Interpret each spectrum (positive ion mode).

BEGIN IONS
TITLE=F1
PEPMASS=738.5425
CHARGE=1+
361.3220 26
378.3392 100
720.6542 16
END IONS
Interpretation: The ion is C42H77NO7P+. A better scan would help confirm this. Estimated probability 0.98. Elutes at 56.2 min.
Peaks: 378.3392 C24H44NO2+

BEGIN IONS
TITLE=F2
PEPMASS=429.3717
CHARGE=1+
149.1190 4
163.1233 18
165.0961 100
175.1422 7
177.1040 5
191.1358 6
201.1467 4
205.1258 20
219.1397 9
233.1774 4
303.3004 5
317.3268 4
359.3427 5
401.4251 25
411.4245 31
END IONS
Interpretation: Ion formula probably C29H49O2+. Some main peaks are unassigned, so the spectrum may be mixed. Elutes at 56.4 min.

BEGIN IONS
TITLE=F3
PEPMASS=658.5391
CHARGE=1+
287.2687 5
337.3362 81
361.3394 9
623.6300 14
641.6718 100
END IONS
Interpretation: The ion is C41H72NO5+. A better scan would help confirm this. Some main peaks are unassigned, so the spectrum may be mixed. Elutes at 56.8 min.

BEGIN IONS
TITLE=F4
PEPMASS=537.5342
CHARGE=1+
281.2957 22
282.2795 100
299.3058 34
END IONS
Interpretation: [M+H]+ of C34H68N2O2; a weak lead is N-[2-(hexadecanoylamino)ethyl]hexadecanamide, CCCCCCCCCCCCCCCC(=O)NCCNC(=O)CCCCCCCCCCCCCCC or something close to it. Class: Fatty Acyls. Estimated probability 0.68. Elutes at 56.8 min.
Possible structures for C34H68N2O2 [M+H]+ (probability): N-[2-(hexadecanoylamino)ethyl]hexadecanamide, CCCCCCCCCCCCCCCC(=O)NCCNC(=O)CCCCCCCCCCCCCCC (0.68) | none of these (0.32)
Peaks: 281.2957 C18H37N2+ | 282.2795 C18H36NO+ | 299.3058 C18H39N2O+

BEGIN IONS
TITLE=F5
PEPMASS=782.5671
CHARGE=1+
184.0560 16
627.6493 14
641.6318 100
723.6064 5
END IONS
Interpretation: Ion formula probably C44H81NO8P+. Some main peaks are unassigned, so the spectrum may be mixed. Elutes at 57.0 min.

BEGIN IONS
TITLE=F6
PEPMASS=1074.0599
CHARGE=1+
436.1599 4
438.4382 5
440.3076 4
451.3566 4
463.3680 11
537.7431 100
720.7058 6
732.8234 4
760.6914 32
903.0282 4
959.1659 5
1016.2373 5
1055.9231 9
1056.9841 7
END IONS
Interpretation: Ion formula probably C68H137N4O4+. Another ion of the same compound would help confirm this. Some main peaks are unassigned, so the spectrum may be mixed. Elutes at 57.0 min.

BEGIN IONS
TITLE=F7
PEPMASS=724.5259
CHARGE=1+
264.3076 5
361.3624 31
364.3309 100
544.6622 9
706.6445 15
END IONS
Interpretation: The ion is C41H75NO7P+. A better scan would help confirm this. Elutes at 57.0 min.

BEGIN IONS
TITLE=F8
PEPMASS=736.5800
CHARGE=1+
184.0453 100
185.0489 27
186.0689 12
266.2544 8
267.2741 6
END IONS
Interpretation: Ion formula probably C40H83NO8P+. A better scan would help confirm this. Elutes at 57.3 min.

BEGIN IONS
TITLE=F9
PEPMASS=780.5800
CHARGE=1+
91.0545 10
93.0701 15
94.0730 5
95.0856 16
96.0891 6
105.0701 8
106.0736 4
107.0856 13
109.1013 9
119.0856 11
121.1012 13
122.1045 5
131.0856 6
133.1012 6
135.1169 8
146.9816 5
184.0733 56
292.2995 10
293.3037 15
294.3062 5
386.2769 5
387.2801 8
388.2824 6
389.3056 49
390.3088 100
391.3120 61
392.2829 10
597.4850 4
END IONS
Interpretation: By mass alone: 135.1169 C10H15+, 133.1012 C10H13+, 131.0856 C10H11+, 121.1012 C9H13+, 119.0856 C9H11+, 109.1013 C8H13+, 107.0856 C8H11+, 105.0701 C8H9+, 95.0856 C7H11+, 93.0701 C7H9+, 91.0545 C7H7+. Elutes at 57.4 min.

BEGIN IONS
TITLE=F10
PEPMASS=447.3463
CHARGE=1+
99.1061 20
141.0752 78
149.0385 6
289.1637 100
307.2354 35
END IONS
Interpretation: Ion formula probably C28H47O4+. Some main peaks are unassigned, so the spectrum may be mixed. Elutes at 57.4 min.

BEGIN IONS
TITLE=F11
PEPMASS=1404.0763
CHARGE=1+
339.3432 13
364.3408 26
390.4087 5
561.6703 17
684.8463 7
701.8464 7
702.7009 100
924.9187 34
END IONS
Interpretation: Ion formula probably C78H153N2O14P2+. Another ion of the same compound would help confirm this. Some main peaks are unassigned, so the spectrum may be mixed. Elutes at 57.5 min.

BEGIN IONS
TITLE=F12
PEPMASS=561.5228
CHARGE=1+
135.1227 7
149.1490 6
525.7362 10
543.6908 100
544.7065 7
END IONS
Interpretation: Ion formula probably C37H69O3+. A better scan would help confirm this. Some main peaks are unassigned, so the spectrum may be mixed. Elutes at 57.5 min.

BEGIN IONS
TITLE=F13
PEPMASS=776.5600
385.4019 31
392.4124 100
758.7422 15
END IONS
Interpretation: Ion formula probably C45H79NO7P+. Another ion of the same compound would help confirm this. Some main peaks are unassigned, so the spectrum may be mixed. Elutes at 57.6 min.

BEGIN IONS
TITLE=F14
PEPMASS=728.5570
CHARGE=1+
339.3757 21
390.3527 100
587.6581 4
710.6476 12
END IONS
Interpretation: Likely formula C41H78NO7P ([M+H]+, ion C41H79NO7P+). Class: Glycerophospholipids. A better scan would help confirm this. Estimated probability 0.90. Elutes at 57.7 min.

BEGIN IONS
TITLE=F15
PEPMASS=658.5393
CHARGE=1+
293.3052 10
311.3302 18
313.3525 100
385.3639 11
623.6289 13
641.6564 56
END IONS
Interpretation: The ion is C41H72NO5+. A better scan would help confirm this. Some main peaks are unassigned, so the spectrum may be mixed. Elutes at 57.9 min.

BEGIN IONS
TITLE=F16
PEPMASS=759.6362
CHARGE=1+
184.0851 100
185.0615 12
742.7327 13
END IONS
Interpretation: Probably SM 38:1;O2, C43H87N2O6P, as [M+H]+. Estimated probability 0.75. Elutes at 58.0 min.

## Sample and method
Organism or sample type: Mus musculus; MERS coronavirus
Instrument: LTQ Orbitrap Velos
Preparation in this study: MPLEx chloroform/methanol extraction of lung homogenate; lipid (organic) phase analysed by LC-MS/MS on an LTQ Orbitrap Velos, positive mode, HSS T3 column.
Sample metadata: time: day 7; treatment: icMERS-CoV MA1 infection, 5x10^6 pfu; material: lung; dose: 5x10^6 pfu; method: lipidomics LC-MS/MS positive mode, LTQ Orbitrap Velos, HSS T3; strain: C57BL/6J-hDPP4
Dataset: Mouse lung lipidome response to an icMERS coronavirus MM001
Tags: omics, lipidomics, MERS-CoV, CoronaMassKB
